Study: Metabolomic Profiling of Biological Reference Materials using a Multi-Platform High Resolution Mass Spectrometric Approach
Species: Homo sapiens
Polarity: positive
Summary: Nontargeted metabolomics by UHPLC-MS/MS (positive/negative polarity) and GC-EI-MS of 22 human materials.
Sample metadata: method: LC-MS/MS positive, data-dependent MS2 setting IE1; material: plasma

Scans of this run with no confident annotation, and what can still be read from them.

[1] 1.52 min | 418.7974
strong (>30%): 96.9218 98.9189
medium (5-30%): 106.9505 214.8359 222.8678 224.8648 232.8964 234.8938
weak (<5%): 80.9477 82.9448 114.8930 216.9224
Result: Reads as inorganic or metal-containing ion.

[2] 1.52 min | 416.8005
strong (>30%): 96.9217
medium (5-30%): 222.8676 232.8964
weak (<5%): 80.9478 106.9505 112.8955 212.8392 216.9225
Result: Reads as inorganic or metal-containing ion.

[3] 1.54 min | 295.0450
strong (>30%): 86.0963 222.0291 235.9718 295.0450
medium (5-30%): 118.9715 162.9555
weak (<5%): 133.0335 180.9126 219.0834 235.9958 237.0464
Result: Precursor loses C3H9N to 235.9718. By mass alone: 86.0963 C5H12N+.

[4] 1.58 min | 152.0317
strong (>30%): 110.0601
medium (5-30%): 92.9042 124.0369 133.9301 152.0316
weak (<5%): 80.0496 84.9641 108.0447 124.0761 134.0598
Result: Best ion formula, uncertain: C5H7NNaO3+. This ion alone may not settle the call.

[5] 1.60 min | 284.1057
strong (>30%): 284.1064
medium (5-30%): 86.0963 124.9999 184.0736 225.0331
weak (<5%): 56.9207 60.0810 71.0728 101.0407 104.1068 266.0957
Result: Precursor loses H2O to 266.0957, C3H9N to 225.0331. By mass alone: 104.1068 C5H14NO+, 86.0963 C5H12N+, 60.0810 C3H10N+.

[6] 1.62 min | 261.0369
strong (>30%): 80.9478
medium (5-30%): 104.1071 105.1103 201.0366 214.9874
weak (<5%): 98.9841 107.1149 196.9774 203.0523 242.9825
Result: Reads as inorganic or metal-containing ion.

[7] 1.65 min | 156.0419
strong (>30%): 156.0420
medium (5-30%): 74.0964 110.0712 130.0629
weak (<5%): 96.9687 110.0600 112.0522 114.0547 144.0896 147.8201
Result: Best ion formula, uncertain: C8H7NNaO+. This ion alone may not settle the call.

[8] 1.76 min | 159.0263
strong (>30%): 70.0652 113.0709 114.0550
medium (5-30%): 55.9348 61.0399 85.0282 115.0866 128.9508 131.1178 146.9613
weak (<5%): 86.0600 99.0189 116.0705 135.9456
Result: Unassigned.

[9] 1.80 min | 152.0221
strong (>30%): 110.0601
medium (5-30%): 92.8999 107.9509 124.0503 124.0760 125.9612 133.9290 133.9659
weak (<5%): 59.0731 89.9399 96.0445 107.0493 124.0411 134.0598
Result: Unassigned.

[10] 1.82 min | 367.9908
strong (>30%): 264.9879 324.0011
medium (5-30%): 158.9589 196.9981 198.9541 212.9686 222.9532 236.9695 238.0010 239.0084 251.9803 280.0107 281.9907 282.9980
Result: Probably not a sample metabolite as such: iron adduct ion, FeC9H14NO11+.

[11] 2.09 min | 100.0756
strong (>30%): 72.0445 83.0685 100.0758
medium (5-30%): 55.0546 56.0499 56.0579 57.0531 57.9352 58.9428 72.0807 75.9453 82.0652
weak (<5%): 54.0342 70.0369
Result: Ion formula C5H10NO+; adduct and structure open.

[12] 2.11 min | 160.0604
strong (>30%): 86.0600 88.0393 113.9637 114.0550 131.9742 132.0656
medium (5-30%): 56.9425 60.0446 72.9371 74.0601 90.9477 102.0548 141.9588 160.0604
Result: Fragment formulas: 132.0656 C5H10NO3+, 114.0550 C5H8NO2+, 88.0393 C3H6NO2+, 86.0600 C4H8NO+, 74.0601 C3H8NO+, 60.0446 C2H6NO+. Best ion formula, uncertain: C6H10NO4+.
Ranked candidates: N-(2-hydroxyethyl)iminodiacetic acid, O=C(O)CN(CCO)CC(=O)O as [M+H-H2O]+: 30% | 2-(2-oxomorpholin-4-yl)acetic acid, O=C(O)CN1CCOC(=O)C1 as [M+H]+: 4% | something else: 66%

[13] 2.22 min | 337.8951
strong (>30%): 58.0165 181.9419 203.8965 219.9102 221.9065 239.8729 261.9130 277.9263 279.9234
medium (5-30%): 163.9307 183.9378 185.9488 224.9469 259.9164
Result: Reads as inorganic or metal-containing ion.

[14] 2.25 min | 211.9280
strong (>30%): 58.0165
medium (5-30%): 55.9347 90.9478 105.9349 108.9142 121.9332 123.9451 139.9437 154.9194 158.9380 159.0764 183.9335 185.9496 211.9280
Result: Reads as inorganic or metal-containing ion.

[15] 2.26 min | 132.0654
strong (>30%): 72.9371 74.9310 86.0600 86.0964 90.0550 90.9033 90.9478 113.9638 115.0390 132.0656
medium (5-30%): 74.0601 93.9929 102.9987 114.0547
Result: Ion formula C5H10NO3+; adduct and structure open. A better scan would help confirm this.
